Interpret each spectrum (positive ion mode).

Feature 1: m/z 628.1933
strong (>30%): 355.070 371.101 628.197 445.120
medium (5-30%): 223.063 266.998 281.051 341.018 429.088 207.032 297.085 593.150 611.169
-> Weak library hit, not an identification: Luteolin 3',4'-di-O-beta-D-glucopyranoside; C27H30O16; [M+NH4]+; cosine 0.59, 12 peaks. Retention 3.8 min.

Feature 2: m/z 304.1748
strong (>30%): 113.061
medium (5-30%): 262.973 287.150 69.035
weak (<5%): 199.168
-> Mass differences fit NH3 to 287.150. Formula candidates: C14H26NO6+, score 0.88. If C14H26NO6+: assigned ions: 287.150 C14H23O6+, 199.168 C12H23O2+, 113.061 C6H9O2+. Retention 4.0 min.

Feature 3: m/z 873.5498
strong (>30%): 613.520 [C40H69O4+]
medium (5-30%): 873.552 [C46H82O13P+ (precursor)] 327.290 [C20H39O3+]
-> C46H82O13P+; most likely C46H81O13P as [M+H]+. No structure assigned. Retention 5.7 min.

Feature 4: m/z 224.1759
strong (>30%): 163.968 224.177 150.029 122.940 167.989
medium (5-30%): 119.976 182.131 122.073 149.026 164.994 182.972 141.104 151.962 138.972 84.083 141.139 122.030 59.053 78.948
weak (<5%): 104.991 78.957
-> Mass differences fit C3H6 to 182.131. Small ions: 141.139 C8H17N2+, 141.104 C7H13N2O+. Retention 6.0 min.

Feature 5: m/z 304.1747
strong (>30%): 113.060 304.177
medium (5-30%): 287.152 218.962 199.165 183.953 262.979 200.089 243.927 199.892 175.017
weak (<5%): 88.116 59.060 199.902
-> Formula candidates: C14H26NO6+, score 0.47. Retention 6.0 min.

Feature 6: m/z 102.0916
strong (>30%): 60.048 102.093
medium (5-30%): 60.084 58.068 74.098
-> Mass differences fit CO to 74.098. Small ions: 74.098 C4H12N+. Retention 6.3 min.

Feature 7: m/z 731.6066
strong (>30%): 731.607 [C41H84N2O6P+ (precursor)] 184.072 [C5H15NO4P+]
weak (<5%): 714.468
-> Ion formula probably C41H84N2O6P+. Likely class: Sphingolipids. Retention 6.5 min.

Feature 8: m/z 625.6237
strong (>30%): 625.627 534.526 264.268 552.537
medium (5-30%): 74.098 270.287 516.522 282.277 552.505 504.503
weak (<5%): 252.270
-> Formula candidates: C39H81N2O3+, score 0.16. Retention 7.2 min.

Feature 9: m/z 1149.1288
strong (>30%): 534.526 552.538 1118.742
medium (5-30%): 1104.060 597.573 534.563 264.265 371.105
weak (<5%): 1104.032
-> Ion formula probably C72H146N3O6+. This ion alone may not settle the call. Some main peaks are unassigned, so the spectrum may be mixed. Retention 7.2 min.

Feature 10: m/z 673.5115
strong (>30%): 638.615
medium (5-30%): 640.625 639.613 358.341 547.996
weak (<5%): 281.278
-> Likely inorganic or metal-containing ion. Retention 9.2 min.

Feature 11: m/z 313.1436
strong (>30%): 149.024 [C8H5O3+ (C11H16O lost)] 91.055 [C7H7+] 313.144 [C19H21O4+ (precursor)]
medium (5-30%): 205.086 [C12H13O3+ (C7H8O lost)] 239.069 [C15H11O3+ (C4H10O lost)] 65.042
-> Likely Benzyl butyl phthalate, CCCCOC(=O)c1ccccc1C(=O)OCc1ccccc1 or a close isomer (C19H20O4, [M+H]+). Likely class: Benzene and substituted derivatives. Retention 9.4 min.
Chance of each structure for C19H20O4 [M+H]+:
Benzyl butyl phthalate, CCCCOC(=O)c1ccccc1C(=O)OCc1ccccc1 0.45
something else 0.55

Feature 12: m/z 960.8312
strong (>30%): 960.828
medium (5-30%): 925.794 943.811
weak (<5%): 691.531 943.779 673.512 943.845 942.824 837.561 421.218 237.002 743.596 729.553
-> Mass differences fit NH3 to 943.811, H2O + NH3 to 925.794. Retention 10.3 min.

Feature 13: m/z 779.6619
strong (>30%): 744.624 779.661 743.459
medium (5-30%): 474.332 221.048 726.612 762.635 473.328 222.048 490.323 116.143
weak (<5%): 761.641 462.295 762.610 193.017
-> Mass differences fit NH3 to 762.635, H2O + NH3 to 744.624. Small ions: 116.143 C7H18N+. Retention 10.8 min.

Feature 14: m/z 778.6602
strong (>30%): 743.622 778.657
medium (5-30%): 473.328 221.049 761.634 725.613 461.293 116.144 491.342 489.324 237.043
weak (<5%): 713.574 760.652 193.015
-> Mass differences fit NH3 to 761.634, H2O + NH3 to 743.622. Small ions: 116.144 C7H18N+. Retention 11.0 min.

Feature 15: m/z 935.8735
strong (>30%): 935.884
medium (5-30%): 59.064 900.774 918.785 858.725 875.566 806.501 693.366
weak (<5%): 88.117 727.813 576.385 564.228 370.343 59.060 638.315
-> Ion formula probably C58H115N2O6+. This ion alone may not settle the call. Retention 11.1 min.

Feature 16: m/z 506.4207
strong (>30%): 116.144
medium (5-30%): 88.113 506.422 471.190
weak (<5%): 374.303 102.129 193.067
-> Small ions: 116.144 C7H18N+, 88.113 C5H14N+. Retention 11.2 min.

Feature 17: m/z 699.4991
strong (>30%): 699.494 [C37H73NaO8P+ (precursor)]
medium (5-30%): 601.517 [C37H70NaO4+ (H3PO4 lost)] 579.533 [C35H72NaO4+ (C2HO4P lost)]
weak (<5%): 429.237
-> C37H73NaO8P+; most likely C37H73O8P as [M+Na]+. No structure assigned. Likely class: Glycerophospholipids. Retention 14.6 min.

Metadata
Method: positive ion mode
Run type: standard
Material: lipid standards
Project: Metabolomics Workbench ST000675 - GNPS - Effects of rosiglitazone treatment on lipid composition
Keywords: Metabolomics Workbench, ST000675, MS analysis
